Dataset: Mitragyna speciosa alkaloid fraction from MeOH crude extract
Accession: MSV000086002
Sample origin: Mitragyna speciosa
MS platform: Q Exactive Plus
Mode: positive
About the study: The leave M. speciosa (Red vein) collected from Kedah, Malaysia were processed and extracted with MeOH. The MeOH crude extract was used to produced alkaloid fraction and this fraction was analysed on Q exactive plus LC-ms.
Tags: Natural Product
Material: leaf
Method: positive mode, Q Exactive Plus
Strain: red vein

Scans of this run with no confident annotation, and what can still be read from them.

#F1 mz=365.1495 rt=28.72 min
56.013:1 C2H2NO+
59.050:3 C3H7O+
197.107:2 C13H13N2+
249.102:5 C16H13N2O+
250.110:14 C16H14N2O+•
251.114:4
277.134:4 C18H17N2O+
278.141:3 C18H18N2O+•
290.104:3 C18H14N2O2+•
305.127:8 C19H17N2O2+
307.143:6 C19H19N2O2+
308.150:3
333.124:5 C20H17N2O3+
335.104:10 C19H15N2O4+
335.138:3 C20H19N2O3+
336.107:5
337.116:3
337.154:4 C20H21N2O3+
349.116:6
350.124:7 C20H18N2O4+•
351.130:2
363.132:3
365.149:100 C21H21N2O4+ precursor
-> Likely formula C21H20N2O4 ([M+H]+, ion C21H21N2O4+). (p = 0.73)

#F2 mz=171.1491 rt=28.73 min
55.055:3 C4H7+
57.070:1
58.065:1
59.049:1
72.045:46 C3H6NO+
73.048:2
83.086:14 C6H11+
84.089:1
88.076:2
88.953:3
89.071:71 C3H9N2O+
90.074:2
111.056:2
125.096:1
148.977:1
153.066:2
155.118:1
171.149:100 C9H19N2O+ precursor
-> Likely formula C9H18N2O ([M+H]+, ion C9H19N2O+). (p = 0.89).
Possible structures for C9H18N2O [M+H]+ (probability): 3-Cyclohexyl-1,1-dimethylurea, CN(C)C(=O)NC1CCCCC1 (14%); something else (86%)

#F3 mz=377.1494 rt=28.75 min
77.050:1
84.081:6 C5H10N+
92.050:1 C6H6N+
112.076:21 C6H10NO+
113.079:3
144.102:28
145.105:5
172.076:5 C11H10NO+
200.070:2 C12H10NO2+
228.875:2
232.097:22 C13H14NO3+
233.101:9
317.129:3 C20H17N2O2+
319.143:3 C20H19N2O2+
337.105:1
345.123:5 C21H17N2O3+
346.156:2
347.101:5 C20H15N2O4+
347.139:9 C21H19N2O3+
348.108:4
349.117:2 C20H17N2O4+
361.116:6
362.124:19 C21H18N2O4+•
363.132:12
364.137:2
375.134:4
377.149:100 C22H21N2O4+ precursor
-> Tentative composition C22H21N2O4+. (p = 0.65)
